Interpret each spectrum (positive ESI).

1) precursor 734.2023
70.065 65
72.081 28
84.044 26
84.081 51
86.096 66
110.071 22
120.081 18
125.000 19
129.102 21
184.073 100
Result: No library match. No formula scored well. Low-mass fragments fit 86.096 C5H12N+, 84.081 C5H10N+, 84.044 C4H6NO+, 72.081 C4H10N+, 70.065 C4H8N+. It comes off at 5.9 min.

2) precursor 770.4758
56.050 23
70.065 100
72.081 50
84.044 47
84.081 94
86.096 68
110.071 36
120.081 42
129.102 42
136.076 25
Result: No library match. No formula scored well. Low-mass fragments fit 86.096 C5H12N+, 84.081 C5H10N+, 84.044 C4H6NO+, 72.081 C4H10N+, 70.065 C4H8N+. It comes off at 6.0 min.

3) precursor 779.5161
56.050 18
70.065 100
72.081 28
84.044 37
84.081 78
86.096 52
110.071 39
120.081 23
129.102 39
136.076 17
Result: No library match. No formula scored well. Low-mass fragments fit 129.102 C6H13N2O+, 110.071 C5H8N3+, 86.096 C5H12N+, 84.081 C5H10N+, 70.065 C4H8N+. It comes off at 6.0 min.

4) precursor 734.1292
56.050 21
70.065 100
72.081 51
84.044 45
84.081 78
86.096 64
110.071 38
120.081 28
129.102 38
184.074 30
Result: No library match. No formula scored well. Low-mass fragments fit 86.096 C5H12N+, 84.081 C5H10N+, 84.044 C4H6NO+, 72.081 C4H10N+, 70.065 C4H8N+. It comes off at 6.0 min.

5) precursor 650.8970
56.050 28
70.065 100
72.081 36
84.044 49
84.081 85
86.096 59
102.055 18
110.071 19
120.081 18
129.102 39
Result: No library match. No formula scored well. Low-mass fragments fit 129.102 C6H13N2O+, 86.096 C5H12N+, 84.081 C5H10N+, 84.044 C4H6NO+, 70.065 C4H8N+. It comes off at 6.0 min.

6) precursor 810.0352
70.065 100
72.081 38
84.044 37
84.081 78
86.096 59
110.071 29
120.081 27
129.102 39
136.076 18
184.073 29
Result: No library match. No formula scored well. Low-mass fragments fit 129.102 C6H13N2O+, 86.096 C5H12N+, 84.081 C5H10N+, 72.081 C4H10N+, 70.065 C4H8N+. It comes off at 6.1 min.

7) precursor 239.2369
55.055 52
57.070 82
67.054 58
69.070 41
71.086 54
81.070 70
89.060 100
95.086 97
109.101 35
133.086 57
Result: Ion formula C16H31O+; adduct and structure open. (p = 1.00). It comes off at 7.4 min.
Ranked candidates for C16H30O [M+H]+: hexadec-1-yn-3-ol, C#CC(O)CCCCCCCCCCCCC: 0.06; hexadec-1-en-5-one, C=CCCC(=O)CCCCCCCCCCC: 0.04; other: 0.90

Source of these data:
Species: Mus musculus
Mass spectrometer: Q Exactive
Preparation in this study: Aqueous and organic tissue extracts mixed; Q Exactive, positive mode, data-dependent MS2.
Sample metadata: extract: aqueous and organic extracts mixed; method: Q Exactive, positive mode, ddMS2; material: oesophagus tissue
Data set: Mice GIMap Oesophagus Positive
